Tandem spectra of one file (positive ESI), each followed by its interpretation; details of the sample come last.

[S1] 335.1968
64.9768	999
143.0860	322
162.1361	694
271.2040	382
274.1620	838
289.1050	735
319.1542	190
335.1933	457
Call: Composition C21H28NaO2+; not identified further. Another ion of the same compound would help confirm this. Some main peaks are unassigned, so the spectrum may be mixed. RT = 6.0 min

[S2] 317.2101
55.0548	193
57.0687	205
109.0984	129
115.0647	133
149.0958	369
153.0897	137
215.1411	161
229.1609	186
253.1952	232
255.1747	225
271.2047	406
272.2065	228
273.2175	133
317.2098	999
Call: Composition C20H29O3+; not identified further. RT = 6.0 min

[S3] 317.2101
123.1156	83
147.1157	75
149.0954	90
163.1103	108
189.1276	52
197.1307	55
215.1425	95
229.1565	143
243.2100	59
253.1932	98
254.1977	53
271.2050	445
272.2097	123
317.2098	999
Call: Composition C20H29O3+; not identified further. RT = 5.8 min.
Fragment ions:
  123.1156 C9H15+
  147.1157 C11H15+
  149.0954 C10H13O+
  189.1276 C13H17O+
  215.1425 C15H19O+
  243.2100 C18H27+
  253.1932 C19H25+
  271.2050 C19H27O+
  317.2098 C20H29O3+ precursor
Ranked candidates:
  0.21 CC(C)C1(O)C=C2C(=O)CC3C(C)(C(=O)O)CCCC3(C)C2CC1 as [M+H-H2O]+
  0.05 7-oxo-13-epi-pimara-8,15-dien-18-oic acid, C=CC1(C)CCC2=C(C1)C(=O)CC1C(C)(C(=O)O)CCCC21C as [M+H]+
  0.74 something else

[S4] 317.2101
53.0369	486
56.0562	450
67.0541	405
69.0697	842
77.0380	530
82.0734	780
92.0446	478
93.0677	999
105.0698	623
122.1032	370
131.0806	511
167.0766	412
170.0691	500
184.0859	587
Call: Ion formula probably C20H29O3+. Some main peaks are unassigned, so the spectrum may be mixed. RT = 6.1 min

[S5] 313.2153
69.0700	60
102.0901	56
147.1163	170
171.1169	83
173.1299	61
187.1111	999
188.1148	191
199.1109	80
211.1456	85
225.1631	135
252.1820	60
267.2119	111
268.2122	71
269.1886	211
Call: C21H29O2+; most likely C21H28O2 as [M+H]+. No structure assigned. Class: Prenol lipids. RT = 6.2 min.
Fragment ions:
  69.0700 C5H9+
  147.1163 C11H15+
  171.1169 C13H15+
  187.1111 C13H15O+
  199.1109 C14H15O+
  225.1631 C17H21+
  267.2119 C20H27+
  269.1886 C19H25O+

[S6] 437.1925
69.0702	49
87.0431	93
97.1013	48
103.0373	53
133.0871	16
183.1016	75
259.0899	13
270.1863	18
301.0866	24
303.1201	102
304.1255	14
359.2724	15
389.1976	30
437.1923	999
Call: Ion formula probably C24H30NaO6+. This scan alone may not settle the call. RT = 5.8 min.
Fragment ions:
  69.0702 C5H9+
  87.0431 C4H7O2+
  97.1013 C7H13+
  183.1016 C10H15O3+
  303.1201 C15H20NaO5+
  389.1976 C22H29O6+
  437.1923 C24H30NaO6+ precursor
Ranked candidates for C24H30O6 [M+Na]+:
  0.28 Eplerenone, COC(=O)C1CC2=CC(=O)CCC2(C)C23OC2CC2(C)C(CCC24CCC(=O)O4)C13
  0.72 something else

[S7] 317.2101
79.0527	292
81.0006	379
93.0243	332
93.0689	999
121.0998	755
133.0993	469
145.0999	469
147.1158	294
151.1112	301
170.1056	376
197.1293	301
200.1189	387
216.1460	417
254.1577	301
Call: Ion formula probably C20H29O3+. RT = 6.1 min

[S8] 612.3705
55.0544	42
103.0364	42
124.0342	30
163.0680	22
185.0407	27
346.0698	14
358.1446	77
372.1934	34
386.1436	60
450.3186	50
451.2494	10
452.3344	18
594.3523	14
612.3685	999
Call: Neutral losses: C6H10O5 to 450.3186. Small ions: 55.0544 C4H7+. RT = 5.9 min

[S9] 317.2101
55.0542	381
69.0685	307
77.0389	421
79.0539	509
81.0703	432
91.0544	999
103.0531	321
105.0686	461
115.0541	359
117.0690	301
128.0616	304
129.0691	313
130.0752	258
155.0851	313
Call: C20H29O3+; most likely C20H28O3 as [M+H]+. No structure assigned. RT = 5.8 min.
Fragment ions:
  55.0542 C4H7+
  77.0389 C6H5+
  79.0539 C6H7+
  81.0703 C6H9+
  91.0544 C7H7+
  103.0531 C8H7+
  115.0541 C9H7+
  117.0690 C9H9+
  128.0616 C10H8+•
  129.0691 C10H9+
  155.0851 C12H11+

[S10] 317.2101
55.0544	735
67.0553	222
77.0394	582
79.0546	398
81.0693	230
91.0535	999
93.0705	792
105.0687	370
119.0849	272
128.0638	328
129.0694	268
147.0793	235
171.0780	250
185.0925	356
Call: C20H29O3+; most likely C20H28O3 as [M+H]+. No structure assigned. RT = 5.9 min.
Fragment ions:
  55.0544 C4H7+
  77.0394 C6H5+
  79.0546 C6H7+
  81.0693 C6H9+
  91.0535 C7H7+
  93.0705 C7H9+
  105.0687 C8H9+
  119.0849 C9H11+
  129.0694 C10H9+
  147.0793 C10H11O+
Ranked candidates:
  0.07 PGI2, CCCCCC(O)C=CC1C(O)CC2OC(=CCCCC(=O)O)CC21 as [M+H-2H2O]+
  0.03 15-deoxy-PGJ2, CCCCCC=CC=C1C(=O)C=CC1CC=CCCCC(=O)O as [M+H]+
  0.90 something else

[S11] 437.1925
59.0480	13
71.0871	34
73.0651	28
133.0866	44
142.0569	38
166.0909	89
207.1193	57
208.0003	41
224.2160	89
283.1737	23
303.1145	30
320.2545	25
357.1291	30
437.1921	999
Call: Small ions: 133.0866 C6H13O3+, 73.0651 C4H9O+, 59.0480 C3H7O+. Commonly read as 133.0866 (polyethylene glycol unit), though other structures fit. RT = 6.0 min

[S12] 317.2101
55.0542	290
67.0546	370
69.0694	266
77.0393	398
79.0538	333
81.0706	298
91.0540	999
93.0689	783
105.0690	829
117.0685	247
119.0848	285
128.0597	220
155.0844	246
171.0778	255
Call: C20H29O3+; most likely C20H28O3 as [M+H]+. No structure assigned. RT = 5.8 min.
Fragment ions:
  55.0542 C4H7+
  67.0546 C5H7+
  69.0694 C5H9+
  77.0393 C6H5+
  79.0538 C6H7+
  81.0706 C6H9+
  91.0540 C7H7+
  93.0689 C7H9+
  105.0690 C8H9+
  119.0848 C9H11+
  155.0844 C12H11+

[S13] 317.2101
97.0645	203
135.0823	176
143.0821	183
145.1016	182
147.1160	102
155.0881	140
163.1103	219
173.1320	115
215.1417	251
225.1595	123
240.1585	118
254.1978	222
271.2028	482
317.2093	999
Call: C20H29O3+; most likely C20H28O3 as [M+H]+. No structure assigned. RT = 6.1 min

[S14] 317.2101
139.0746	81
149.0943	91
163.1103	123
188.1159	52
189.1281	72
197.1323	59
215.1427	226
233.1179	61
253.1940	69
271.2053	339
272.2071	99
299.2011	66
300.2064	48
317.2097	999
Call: Composition C20H29O3+; not identified further. RT = 5.8 min.
Fragment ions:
  139.0746 C8H11O2+
  189.1281 C13H17O+
  197.1323 C15H17+
  215.1427 C15H19O+
  233.1179 C14H17O3+
  253.1940 C19H25+
  271.2053 C19H27O+
  299.2011 C20H27O2+
  300.2064 C20H28O2+•
  317.2097 C20H29O3+ precursor
Ranked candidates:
  0.22 CC(C)C1(O)C=C2C(=O)CC3C(C)(C(=O)O)CCCC3(C)C2CC1 as [M+H-H2O]+
  0.04 7-oxo-13-epi-pimara-8,15-dien-18-oic acid, C=CC1(C)CCC2=C(C1)C(=O)CC1C(C)(C(=O)O)CCCC21C as [M+H]+
  0.74 something else

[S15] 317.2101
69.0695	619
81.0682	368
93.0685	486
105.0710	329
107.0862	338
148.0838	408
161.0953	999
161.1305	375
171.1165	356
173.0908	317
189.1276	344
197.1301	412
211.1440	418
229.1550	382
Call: Small ions: 171.1165 C13H15+, 107.0862 C8H11+, 69.0695 C5H9+. RT = 6.1 min

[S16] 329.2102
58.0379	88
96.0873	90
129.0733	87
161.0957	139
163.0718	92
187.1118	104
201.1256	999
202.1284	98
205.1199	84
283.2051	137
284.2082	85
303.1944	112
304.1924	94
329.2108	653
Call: C21H29O3+; most likely C21H28O3 as [M+H]+. No structure assigned. RT = 6.2 min

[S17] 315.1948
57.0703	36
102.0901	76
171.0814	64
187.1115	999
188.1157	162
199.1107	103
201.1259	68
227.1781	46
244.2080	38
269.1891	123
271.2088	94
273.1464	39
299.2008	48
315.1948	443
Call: [M+H]+ of C20H26O3; probably CC(C)c1ccc2c(c1)C(=O)CC1C(C)(C(=O)O)CCCC21C or a near isomer. Class: Prenol lipids. RT = 6.1 min.
Fragment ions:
  187.1115 C13H15O+
  199.1107 C14H15O+
  201.1259 C14H17O+
  227.1781 C17H23+
  269.1891 C19H25O+
  315.1948 C20H27O3+ precursor
Ranked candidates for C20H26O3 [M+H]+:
  0.43 CC(C)c1ccc2c(c1)C(=O)CC1C(C)(C(=O)O)CCCC21C
  0.06 CC(C)c1ccc2c(c1)C(=O)CC1C(C)(OC=O)CCCC21C
  0.51 something else

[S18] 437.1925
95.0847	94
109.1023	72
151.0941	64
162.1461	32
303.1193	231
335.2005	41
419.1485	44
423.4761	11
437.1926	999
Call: Ion formula probably C24H30NaO6+. RT = 5.8 min.
Fragment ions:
  95.0847 C7H11+
  303.1193 C15H20NaO5+
  335.2005 C23H27O2+
  437.1926 C24H30NaO6+ precursor
Ranked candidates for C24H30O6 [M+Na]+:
  0.11 Dimethyldibenzylidene sorbitol, Cc1ccc(C2OC3COC(c4ccc(C)c(C)c4)OC3C(C(O)CO)O2)cc1C
  0.89 something else

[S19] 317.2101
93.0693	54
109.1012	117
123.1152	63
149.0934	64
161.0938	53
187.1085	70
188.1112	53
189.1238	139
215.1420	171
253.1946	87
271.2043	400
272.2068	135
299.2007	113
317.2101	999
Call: C20H29O3+; most likely C20H28O3 as [M+H]+. No structure assigned. RT = 5.9 min.
Fragment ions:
  93.0693 C7H9+
  109.1012 C8H13+
  215.1420 C15H19O+
  253.1946 C19H25+
  271.2043 C19H27O+
  299.2007 C20H27O2+
  317.2101 C20H29O3+ precursor
Ranked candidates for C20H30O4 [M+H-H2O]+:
  0.13 CC(C)C1(O)C=C2C(=O)CC3C(C)(C(=O)O)CCCC3(C)C2CC1
  0.87 something else

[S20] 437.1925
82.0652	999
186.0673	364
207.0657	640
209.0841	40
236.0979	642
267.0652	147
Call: Ion formula probably C24H30NaO6+. This scan alone may not settle the call. Some main peaks are unassigned, so the spectrum may be mixed. RT = 5.7 min

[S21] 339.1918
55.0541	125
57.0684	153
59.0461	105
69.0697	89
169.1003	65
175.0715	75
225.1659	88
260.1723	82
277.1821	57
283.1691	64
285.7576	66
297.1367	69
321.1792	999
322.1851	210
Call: Ion formula probably C20H28NaO3+. This scan alone may not settle the call. RT = 5.7 min

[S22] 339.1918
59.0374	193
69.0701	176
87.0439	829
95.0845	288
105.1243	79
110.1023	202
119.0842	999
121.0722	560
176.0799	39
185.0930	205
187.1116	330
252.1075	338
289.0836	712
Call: Composition C20H28NaO3+; not identified further. Another ion of the same compound would help confirm this. RT = 5.8 min

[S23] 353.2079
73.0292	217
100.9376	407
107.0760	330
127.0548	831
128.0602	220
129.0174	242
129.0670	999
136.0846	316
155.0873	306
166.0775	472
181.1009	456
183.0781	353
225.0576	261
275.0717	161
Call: Small ions: 127.0548 C10H7+, 73.0292 C3H5O2+. RT = 6.1 min

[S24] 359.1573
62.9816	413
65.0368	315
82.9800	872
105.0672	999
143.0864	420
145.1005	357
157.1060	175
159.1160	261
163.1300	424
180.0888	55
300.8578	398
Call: Small ions: 159.1160 C12H15+, 145.1005 C11H13+. RT = 6.0 min

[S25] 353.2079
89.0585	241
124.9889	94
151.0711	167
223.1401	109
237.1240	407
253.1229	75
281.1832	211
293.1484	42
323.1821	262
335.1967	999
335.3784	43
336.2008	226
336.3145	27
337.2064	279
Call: Ranked ion formulas (unconfirmed): C18H29N2O5+, score 0.27. Neutral losses: H2O to 335.1967. RT = 6.1 min

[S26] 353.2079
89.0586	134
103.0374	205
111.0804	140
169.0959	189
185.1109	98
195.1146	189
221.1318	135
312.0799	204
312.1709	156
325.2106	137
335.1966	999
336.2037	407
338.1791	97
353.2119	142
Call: Ranked ion formulas (unconfirmed): C16H34O6P+, score 0.70; C18H29N2O5+, score 0.24. If right, neutral C16H33O6P, [M+H]+. Assuming C16H34O6P+: main product ions: 335.1966 C16H32O5P+, 195.1146 C8H20O3P+, 111.0804 C7H11O+, 89.0586 C4H9O2+. Neutral losses: H2O to 335.1966. RT = 6.0 min

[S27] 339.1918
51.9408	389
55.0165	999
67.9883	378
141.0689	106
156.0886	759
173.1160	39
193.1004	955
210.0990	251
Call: Composition C20H28NaO3+; not identified further. Another ion of the same compound would help confirm this. RT = 5.7 min

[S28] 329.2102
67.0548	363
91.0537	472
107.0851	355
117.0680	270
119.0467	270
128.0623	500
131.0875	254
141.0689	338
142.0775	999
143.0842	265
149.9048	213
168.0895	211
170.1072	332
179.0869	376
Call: C21H29O3+; most likely C21H28O3 as [M+H]+. No structure assigned. RT = 6.2 min.
Fragment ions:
  67.0548 C5H7+
  91.0537 C7H7+
  107.0851 C8H11+
  128.0623 C10H8+•
  141.0689 C11H9+
  142.0775 C11H10+•

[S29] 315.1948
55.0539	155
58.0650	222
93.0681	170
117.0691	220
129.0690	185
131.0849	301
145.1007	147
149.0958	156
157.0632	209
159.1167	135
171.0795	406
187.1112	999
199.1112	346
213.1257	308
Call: Tentatively CC(C)c1ccc2c(c1)C(=O)CC1C(C)(C(=O)O)CCCC21C or a related isomer (C20H26O3, [M+H]+). Class: Prenol lipids. RT = 6.1 min.
Fragment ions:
  55.0539 C4H7+
  117.0691 C9H9+
  129.0690 C10H9+
  131.0849 C10H11+
  145.1007 C11H13+
  149.0958 C10H13O+
  159.1167 C12H15+
  171.0795 C12H11O+
  187.1112 C13H15O+
  199.1112 C14H15O+
Ranked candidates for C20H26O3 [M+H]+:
  0.43 CC(C)c1ccc2c(c1)C(=O)CC1C(C)(C(=O)O)CCCC21C
  0.57 something else

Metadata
Organism: Tolypocladium inflatum
Instrument: 6545 Q-TOF LC/MS
Preparation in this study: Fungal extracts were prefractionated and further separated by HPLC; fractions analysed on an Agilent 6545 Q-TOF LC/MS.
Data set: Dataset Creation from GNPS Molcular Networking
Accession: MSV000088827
